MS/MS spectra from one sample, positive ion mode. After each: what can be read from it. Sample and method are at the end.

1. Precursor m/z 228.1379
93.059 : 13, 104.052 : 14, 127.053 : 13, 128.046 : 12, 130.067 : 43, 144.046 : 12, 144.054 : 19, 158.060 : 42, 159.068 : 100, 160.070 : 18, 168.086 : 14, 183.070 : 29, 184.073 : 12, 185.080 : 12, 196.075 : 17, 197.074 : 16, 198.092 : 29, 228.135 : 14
Assigned ions: 198.092 C13H12NO+, 158.060 C10H8NO+, 127.053 C10H7+. Composition C15H18NO+; not identified further. Some main peaks are unassigned, so the spectrum may be mixed. Observed at 279 s.

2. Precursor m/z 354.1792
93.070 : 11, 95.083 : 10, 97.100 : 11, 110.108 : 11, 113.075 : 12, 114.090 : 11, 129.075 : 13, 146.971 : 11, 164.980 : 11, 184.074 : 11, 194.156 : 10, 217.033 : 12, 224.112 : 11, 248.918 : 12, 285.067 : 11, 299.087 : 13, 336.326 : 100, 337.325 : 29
Low-mass fragments fit 93.070 C7H9+. No confident formula. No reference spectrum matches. Observed at 417 s.

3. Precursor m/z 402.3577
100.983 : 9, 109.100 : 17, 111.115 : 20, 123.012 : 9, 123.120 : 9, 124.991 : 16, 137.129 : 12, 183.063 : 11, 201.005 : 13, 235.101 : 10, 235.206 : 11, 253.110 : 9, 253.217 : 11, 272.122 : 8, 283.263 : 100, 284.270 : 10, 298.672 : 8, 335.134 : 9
Main product ions: 283.263 C18H35O2+, 109.100 C8H13+. Best ion formula, uncertain: C23H48NO4+. (p = 0.87). Observed at 435 s.

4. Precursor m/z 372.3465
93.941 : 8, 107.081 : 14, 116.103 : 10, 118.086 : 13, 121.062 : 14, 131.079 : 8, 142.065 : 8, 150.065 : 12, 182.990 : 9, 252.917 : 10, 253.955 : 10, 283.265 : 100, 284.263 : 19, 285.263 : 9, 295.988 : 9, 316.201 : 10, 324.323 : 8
Fragment formulas: 283.265 C18H35O2+, 118.086 C5H12NO2+. Best ion formula, uncertain: C22H46NO3+. (p = 0.75). Observed at 449 s.

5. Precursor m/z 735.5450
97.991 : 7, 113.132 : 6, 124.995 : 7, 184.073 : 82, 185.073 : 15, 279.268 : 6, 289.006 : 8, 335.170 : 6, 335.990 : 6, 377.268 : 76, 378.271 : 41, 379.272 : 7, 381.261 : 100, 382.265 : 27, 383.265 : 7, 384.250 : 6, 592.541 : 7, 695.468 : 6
Peaks explained: 279.268 C19H35O+, 184.073 C5H15NO4P+, 113.132 C8H17+. Best ion formula, uncertain: C42H76N2O6P+. Observed at 476 s.

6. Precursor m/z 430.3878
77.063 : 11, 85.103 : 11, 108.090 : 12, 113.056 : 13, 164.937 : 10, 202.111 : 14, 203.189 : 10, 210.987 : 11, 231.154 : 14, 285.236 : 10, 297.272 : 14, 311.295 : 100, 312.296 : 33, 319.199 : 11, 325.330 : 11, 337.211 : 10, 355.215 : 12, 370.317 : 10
Best ion formula, uncertain: C25H52NO4+. This scan alone may not settle the call. Some main peaks are unassigned, so the spectrum may be mixed. Observed at 481 s.

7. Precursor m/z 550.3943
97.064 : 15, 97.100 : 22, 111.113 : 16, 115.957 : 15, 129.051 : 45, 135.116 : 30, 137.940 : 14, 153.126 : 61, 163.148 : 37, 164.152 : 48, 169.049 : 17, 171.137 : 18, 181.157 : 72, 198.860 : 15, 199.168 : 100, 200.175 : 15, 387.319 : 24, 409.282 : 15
Assigned ions: 199.168 C12H23O2+, 181.157 C12H21O+, 163.148 C12H19+, 135.116 C10H15+. Best ion formula, uncertain: C28H56NO9+. Observed at 485 s.

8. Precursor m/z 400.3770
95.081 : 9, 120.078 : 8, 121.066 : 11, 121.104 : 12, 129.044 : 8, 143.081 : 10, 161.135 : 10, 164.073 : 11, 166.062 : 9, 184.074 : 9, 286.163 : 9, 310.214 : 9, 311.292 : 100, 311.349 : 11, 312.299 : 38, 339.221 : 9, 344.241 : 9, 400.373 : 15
Best ion formula, uncertain: C24H50NO3+. This scan alone may not settle the call. (p = 0.89). Observed at 499 s.

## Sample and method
Organism listed for the study: Homo sapiens
Instrument: maXis
Study design: Cystic fibrosis bacterial and fungal isolates were grown in artificial sputum medium in plate format and profiled by LC-MS/MS. The design is a collection of isolates with blanks and mixed-culture controls, not a designed comparison.
Preparation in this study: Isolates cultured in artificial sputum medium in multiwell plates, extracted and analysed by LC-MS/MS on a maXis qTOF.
Medium: artificial sputum medium
Material: culture
Title: CF Strains ASM Media
